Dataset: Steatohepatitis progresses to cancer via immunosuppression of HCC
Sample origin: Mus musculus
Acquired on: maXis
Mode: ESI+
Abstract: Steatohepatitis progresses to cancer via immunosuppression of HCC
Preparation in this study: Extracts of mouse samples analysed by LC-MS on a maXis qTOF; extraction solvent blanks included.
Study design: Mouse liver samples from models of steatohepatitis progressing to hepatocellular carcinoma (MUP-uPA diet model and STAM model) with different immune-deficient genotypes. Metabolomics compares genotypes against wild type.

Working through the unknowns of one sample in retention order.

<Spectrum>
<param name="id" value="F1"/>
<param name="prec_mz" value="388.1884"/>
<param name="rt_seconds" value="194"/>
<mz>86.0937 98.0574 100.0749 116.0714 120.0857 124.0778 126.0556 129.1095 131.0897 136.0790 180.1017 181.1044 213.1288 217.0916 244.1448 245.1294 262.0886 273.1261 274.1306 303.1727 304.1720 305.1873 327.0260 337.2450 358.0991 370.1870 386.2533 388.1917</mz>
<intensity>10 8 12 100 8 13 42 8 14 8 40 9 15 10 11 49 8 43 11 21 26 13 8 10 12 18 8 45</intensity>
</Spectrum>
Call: Likely formula C20H25N3O5 ([M+H]+, ion C20H26N3O5+).
Ranked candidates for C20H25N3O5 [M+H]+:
- O=C1CCN(C(=O)NC(Cc2ccccc2)C(=O)N2CCCC2C(=O)O)CC1 0.21
- other 0.79
Peak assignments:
- m/z 116.0714 C5H10NO2+
- m/z 126.0556 C6H8NO2+
- m/z 180.1017 C10H14NO2+
- m/z 213.1288 C15H17O+
- m/z 244.1448 C14H18N3O+
- m/z 245.1294 C14H17N2O2+
- m/z 273.1261 C18H15N3+•
- m/z 303.1727 C17H23N2O3+ (loss of C3H3NO2)
- m/z 305.1873 C17H25N2O3+ (loss of C3HNO2)
- m/z 388.1917 precursor

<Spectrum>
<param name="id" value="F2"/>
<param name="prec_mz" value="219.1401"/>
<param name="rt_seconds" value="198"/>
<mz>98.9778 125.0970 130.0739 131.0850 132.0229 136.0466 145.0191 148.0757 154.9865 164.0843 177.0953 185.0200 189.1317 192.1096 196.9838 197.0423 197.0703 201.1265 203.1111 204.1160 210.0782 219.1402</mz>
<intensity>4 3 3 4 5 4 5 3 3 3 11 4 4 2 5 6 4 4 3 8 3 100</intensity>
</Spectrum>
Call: Fragments with one fitting formula: 125.0970 C8H13O+.

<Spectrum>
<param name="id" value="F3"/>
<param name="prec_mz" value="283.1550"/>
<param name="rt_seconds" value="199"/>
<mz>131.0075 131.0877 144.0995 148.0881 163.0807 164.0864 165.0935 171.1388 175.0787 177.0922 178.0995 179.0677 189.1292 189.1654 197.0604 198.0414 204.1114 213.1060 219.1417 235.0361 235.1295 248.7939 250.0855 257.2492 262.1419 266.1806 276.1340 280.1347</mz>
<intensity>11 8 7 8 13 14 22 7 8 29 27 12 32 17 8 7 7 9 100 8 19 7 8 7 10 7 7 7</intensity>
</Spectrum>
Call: Best ion formula, uncertain: C15H23O5+. Much of the strong signal is not assigned to this ion.

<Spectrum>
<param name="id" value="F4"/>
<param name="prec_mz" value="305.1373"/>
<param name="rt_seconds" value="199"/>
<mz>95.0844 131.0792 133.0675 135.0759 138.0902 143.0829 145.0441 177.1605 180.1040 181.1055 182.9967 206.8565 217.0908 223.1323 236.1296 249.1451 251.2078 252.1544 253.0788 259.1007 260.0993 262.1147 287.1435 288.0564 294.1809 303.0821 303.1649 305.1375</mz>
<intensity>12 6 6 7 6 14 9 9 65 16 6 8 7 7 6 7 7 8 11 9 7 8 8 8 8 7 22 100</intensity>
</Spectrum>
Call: Best ion formula, uncertain: C15H22NaO5+. Another ion of the same compound would help confirm this.

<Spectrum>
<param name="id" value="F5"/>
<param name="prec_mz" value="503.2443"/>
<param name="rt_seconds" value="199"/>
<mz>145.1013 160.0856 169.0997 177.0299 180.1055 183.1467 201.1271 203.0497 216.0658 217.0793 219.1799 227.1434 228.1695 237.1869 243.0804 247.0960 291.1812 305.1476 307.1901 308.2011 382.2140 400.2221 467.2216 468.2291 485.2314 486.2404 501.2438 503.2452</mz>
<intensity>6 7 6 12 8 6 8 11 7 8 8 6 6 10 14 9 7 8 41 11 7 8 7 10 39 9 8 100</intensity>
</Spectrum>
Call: Mass differences fit H2O to 485.2314, 2 H2O to 467.2216. Fragments with one fitting formula: 145.1013 C11H13+. Formula candidates: C23H39N2O8S+ (92% of fragment height).

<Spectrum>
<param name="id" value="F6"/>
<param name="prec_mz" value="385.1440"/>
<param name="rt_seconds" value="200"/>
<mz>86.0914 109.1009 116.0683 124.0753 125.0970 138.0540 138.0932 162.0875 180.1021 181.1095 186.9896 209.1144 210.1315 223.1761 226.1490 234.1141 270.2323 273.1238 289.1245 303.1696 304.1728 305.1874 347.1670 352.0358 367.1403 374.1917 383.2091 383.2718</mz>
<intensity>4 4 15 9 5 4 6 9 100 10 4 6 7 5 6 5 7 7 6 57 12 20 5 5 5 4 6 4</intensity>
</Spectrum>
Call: Best ion formula, uncertain: C17H25N2O6S+. This scan alone may not settle the call.
Peak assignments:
- m/z 109.1009 C8H13+
- m/z 124.0753 C7H10NO+
- m/z 125.0970 C8H13O+
- m/z 180.1021 C10H14NO2+
- m/z 209.1144 C7H17N2O5+
- m/z 210.1315 C12H20NS+
- m/z 234.1141 C13H16NO3+
- m/z 273.1238 C15H17N2O3+
- m/z 303.1696 C17H23N2O3+ (loss of H2O3S)
- m/z 305.1874 C17H25N2O3+ (loss of SO3)

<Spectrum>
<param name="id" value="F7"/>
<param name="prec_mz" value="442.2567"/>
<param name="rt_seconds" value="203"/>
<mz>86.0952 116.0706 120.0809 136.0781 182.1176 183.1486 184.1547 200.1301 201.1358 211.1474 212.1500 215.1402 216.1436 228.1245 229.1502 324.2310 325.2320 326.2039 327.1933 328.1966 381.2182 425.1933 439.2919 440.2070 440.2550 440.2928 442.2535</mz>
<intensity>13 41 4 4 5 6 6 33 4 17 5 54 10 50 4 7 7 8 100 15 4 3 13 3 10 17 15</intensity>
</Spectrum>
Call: Tentatively COC(=O)CCC(=O)NC(CC(C)C)C(=O)NC(C(=O)N1CCCC1C(=O)O)C(C)C or a related isomer (C21H35N3O7, [M+H]+). Likely class: Carboxylic acids and derivatives.
Ranked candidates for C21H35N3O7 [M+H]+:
- COC(=O)CCC(=O)NC(CC(C)C)C(=O)NC(C(=O)N1CCCC1C(=O)O)C(C)C 0.11
- CC(C)CC(NC(=O)CCCC(=O)O)C(=O)NC(C(=O)N1CCCC1C(=O)O)C(C)C (in silico) 0.03
- other 0.86
Peak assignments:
- m/z 116.0706 C5H10NO2+
- m/z 120.0809 C8H10N+
- m/z 182.1176 C10H16NO2+
- m/z 183.1486 C10H19N2O+
- m/z 200.1301 C13H16N2+•
- m/z 211.1474 C16H19+
- m/z 215.1402 C10H19N2O3+
- m/z 228.1245 C11H18NO4+
- m/z 327.1933 C16H27N2O5+
- m/z 442.2535 precursor

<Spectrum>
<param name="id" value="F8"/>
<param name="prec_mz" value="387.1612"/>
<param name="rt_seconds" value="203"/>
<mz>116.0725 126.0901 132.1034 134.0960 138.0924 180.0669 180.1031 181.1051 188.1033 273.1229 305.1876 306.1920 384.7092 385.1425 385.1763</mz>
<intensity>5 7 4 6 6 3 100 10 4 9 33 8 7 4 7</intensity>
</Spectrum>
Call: Fragments with one fitting formula: 138.0924 C8H12NO+, 134.0960 C9H12N+.

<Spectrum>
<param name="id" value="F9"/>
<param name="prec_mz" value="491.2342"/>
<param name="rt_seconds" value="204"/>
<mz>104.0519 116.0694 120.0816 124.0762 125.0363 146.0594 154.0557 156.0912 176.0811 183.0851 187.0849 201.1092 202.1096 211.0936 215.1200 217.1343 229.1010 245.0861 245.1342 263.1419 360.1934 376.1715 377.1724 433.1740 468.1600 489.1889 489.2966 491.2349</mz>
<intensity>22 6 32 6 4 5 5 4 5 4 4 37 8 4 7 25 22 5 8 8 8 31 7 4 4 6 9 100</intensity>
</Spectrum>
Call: Likely formula C24H34N4O5S ([M+H]+, ion C24H35N4O5S+).
Ranked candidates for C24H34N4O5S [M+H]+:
- CSCCC(N)C(=O)N1CCCC1C(=O)NC(Cc1ccccc1)C(=O)N1CCCC1C(=O)O (in silico) 0.11
- CSCCC(NC(=O)C1CCCN1)C(=O)NC(Cc1ccccc1)C(=O)N1CCCC1C(=O)O (in silico) 0.03
- other 0.86
Peak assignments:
- m/z 120.0816 C8H10N+
- m/z 124.0762 C7H10NO+
- m/z 154.0557 C7H10N2S+•
- m/z 183.0851 C10H15OS+
- m/z 217.1343 C13H17N2O+
- m/z 245.1342 C19H17+
- m/z 263.1419 C11H23N2O3S+
- m/z 360.1934 C19H26N3O4+
- m/z 491.2349 precursor

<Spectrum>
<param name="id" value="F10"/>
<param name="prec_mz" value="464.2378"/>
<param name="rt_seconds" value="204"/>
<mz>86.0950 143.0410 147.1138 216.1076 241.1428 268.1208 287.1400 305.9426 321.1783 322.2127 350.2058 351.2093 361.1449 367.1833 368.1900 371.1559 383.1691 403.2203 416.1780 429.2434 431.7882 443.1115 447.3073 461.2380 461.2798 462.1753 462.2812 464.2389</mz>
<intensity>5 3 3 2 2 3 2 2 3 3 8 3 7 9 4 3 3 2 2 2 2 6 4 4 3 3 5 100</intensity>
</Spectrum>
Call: Composition C21H35N3NaO7+; not identified further. Another ion of the same compound would help confirm this.

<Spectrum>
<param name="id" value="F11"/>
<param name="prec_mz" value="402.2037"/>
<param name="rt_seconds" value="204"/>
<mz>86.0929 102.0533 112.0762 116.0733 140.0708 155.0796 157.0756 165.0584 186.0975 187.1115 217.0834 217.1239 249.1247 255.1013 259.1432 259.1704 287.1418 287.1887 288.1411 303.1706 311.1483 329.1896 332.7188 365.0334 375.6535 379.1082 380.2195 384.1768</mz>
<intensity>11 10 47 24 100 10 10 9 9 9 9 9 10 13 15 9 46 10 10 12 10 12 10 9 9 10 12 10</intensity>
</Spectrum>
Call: Likely formula C21H27N3O5 ([M+H]+, ion C21H28N3O5+).
Ranked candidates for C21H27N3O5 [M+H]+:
- CC(=O)N1CCCC1C(=O)NC(Cc1ccccc1)C(=O)N1CCCC1C(=O)O (in silico) 0.11
- other 0.89
Peak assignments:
- m/z 112.0762 C6H10NO+
- m/z 140.0708 C7H10NO2+
- m/z 157.0756 C10H9N2+
- m/z 187.1115 C13H15O+
- m/z 217.0834 C8H13N2O5+
- m/z 217.1239 C14H17O2+
- m/z 249.1247 C13H17N2O3+
- m/z 255.1013 C16H15O3+
- m/z 259.1432 C15H19N2O2+
- m/z 259.1704 C17H23O2+
- m/z 287.1418 C19H17N3+•
- m/z 303.1706 C17H23N2O3+ (loss of C4H5NO2)
- m/z 311.1483 C14H21N3O5+•

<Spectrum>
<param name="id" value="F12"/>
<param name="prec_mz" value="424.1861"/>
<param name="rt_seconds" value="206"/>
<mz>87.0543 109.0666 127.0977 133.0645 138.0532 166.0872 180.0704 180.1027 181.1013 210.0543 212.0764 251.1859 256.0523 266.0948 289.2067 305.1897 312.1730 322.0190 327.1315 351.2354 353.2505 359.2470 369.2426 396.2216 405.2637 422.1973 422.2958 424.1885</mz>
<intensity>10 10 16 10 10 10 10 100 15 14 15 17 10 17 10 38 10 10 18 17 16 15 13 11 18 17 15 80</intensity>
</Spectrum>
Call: Best ion formula, uncertain: C21H27N3NaO5+. Another ion of the same compound would help confirm this.
Peak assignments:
- m/z 133.0645 C9H9O+
- m/z 138.0532 C5H9NNaO2+
- m/z 166.0872 C9H12NO2+
- m/z 180.1027 C10H14NO2+
- m/z 181.1013 C14H13+
- m/z 327.1315 C16H20N2NaO4+ (loss of C5H7NO)
- m/z 424.1885 precursor

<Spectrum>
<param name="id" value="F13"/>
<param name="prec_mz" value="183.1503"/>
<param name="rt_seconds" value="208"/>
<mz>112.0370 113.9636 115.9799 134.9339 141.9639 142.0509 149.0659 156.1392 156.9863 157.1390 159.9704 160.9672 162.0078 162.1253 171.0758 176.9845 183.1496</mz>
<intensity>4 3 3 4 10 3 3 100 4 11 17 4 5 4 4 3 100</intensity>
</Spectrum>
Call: Likely formula C10H18N2O ([M+H]+, ion C10H19N2O+). This scan alone may not settle the call.
Peak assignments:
- m/z 156.1392 C9H18NO+ (loss of HCN)
- m/z 183.1496 precursor

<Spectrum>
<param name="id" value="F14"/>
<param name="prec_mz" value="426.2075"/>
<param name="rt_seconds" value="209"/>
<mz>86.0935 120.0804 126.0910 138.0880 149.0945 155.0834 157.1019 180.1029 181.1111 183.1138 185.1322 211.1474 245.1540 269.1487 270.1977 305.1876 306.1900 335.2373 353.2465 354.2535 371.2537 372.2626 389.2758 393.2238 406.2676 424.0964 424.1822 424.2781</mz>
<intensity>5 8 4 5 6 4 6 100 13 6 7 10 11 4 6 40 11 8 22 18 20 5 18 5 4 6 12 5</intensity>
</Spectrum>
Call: Fragments with one fitting formula: 157.1019 C12H13+, 120.0804 C8H10N+.

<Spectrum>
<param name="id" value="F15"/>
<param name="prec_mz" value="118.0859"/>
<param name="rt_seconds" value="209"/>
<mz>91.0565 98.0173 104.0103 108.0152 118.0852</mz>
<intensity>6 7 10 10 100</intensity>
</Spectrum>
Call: Best ion formula, uncertain: C5H12NO2+. This scan alone may not settle the call.

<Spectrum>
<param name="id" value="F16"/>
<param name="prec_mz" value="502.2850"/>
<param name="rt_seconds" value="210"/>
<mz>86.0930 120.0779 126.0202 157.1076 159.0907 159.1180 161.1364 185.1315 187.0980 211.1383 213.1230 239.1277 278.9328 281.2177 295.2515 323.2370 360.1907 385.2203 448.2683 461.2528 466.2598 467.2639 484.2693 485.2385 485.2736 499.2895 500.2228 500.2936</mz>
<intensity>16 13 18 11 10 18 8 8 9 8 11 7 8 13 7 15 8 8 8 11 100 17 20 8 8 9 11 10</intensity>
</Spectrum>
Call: Composition C25H44NO7S+; not identified further. This scan alone may not settle the call.

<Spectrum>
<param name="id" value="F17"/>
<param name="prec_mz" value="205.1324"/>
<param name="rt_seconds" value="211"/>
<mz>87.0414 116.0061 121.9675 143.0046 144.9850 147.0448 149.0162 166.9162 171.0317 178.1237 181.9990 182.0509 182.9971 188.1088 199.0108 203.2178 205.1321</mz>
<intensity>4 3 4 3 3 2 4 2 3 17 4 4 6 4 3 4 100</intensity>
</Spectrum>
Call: Best ion formula, uncertain: C10H18N2NaO+. This scan alone may not settle the call.

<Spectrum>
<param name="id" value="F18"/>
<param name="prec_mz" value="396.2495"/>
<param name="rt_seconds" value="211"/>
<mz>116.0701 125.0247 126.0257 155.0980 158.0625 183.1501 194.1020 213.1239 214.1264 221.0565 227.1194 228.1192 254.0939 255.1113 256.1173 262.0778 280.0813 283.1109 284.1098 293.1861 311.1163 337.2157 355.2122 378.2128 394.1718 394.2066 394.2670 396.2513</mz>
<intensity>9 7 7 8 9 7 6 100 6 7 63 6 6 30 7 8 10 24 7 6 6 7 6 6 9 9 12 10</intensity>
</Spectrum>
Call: Likely formula C20H33N3O5 ([M+H]+, ion C20H34N3O5+). This scan alone may not settle the call.
Peak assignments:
- m/z 116.0701 C5H10NO2+
- m/z 183.1501 C10H19N2O+
- m/z 194.1020 C7H16NO5+
- m/z 213.1239 C10H17N2O3+
- m/z 255.1113 C12H17NO5+•
- m/z 293.1861 C16H25N2O3+
- m/z 396.2513 precursor

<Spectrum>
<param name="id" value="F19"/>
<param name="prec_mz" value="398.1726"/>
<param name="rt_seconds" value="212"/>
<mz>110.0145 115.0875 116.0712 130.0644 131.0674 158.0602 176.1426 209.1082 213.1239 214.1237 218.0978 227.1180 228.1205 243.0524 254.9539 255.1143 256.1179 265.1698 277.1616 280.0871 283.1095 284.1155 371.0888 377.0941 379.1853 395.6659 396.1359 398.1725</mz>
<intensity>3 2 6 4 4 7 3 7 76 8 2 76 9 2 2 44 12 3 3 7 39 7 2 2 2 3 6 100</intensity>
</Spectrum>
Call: Likely formula C21H23N3O5 ([M+H]+, ion C21H24N3O5+).
Ranked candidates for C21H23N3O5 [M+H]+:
- O=C(Cc1c[nH]c2ccccc12)C(=O)N1CCCC1C(=O)N1CCCC1C(=O)O (in silico) 0.21
- other 0.79
Peak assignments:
- m/z 116.0712 C5H10NO2+
- m/z 158.0602 C10H8NO+
- m/z 209.1082 C14H13N2+
- m/z 213.1239 C10H17N2O3+
- m/z 214.1237 C14H16NO+
- m/z 227.1180 C14H15N2O+
- m/z 255.1143 C15H15N2O2+
- m/z 280.0871 C19H10N3+
- m/z 283.1095 C16H15N2O3+
- m/z 398.1725 precursor
